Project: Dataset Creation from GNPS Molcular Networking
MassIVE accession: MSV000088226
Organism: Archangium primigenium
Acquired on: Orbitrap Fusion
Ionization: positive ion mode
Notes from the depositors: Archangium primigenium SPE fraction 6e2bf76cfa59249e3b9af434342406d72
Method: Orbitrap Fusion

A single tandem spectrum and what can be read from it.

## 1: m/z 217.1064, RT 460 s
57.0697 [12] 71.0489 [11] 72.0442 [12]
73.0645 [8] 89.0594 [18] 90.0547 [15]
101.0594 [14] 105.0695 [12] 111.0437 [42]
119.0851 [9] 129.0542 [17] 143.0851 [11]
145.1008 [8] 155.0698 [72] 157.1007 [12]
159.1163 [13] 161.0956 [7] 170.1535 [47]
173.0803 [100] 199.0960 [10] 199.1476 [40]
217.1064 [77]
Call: Likely formula C10H16O5 ([M+H]+, ion C10H17O5+). This scan alone may not settle the call. Estimated probability 0.75.
Peak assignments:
m/z 57.0697 C4H9+
m/z 71.0489 C4H7O+
m/z 73.0645 C4H9O+
m/z 89.0594 C4H9O2+
m/z 101.0594 C5H9O2+
m/z 105.0695 C8H9+
m/z 111.0437 C6H7O2+
m/z 119.0851 C9H11+ (CH6O5 lost)
m/z 129.0542 C6H9O3+ (C4H8O2 lost)
m/z 155.0698 C8H11O3+ (C2H6O2 lost)
m/z 173.0803 C8H13O4+ (C2H4O lost)
m/z 199.0960 C10H15O4+ (H2O lost)
m/z 217.1064 C10H17O5+ (precursor)
Chance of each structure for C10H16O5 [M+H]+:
Lactone G (AA-DEG), O=C1CCCCC(=O)OCCOCCO1: 16%
something else: 84%
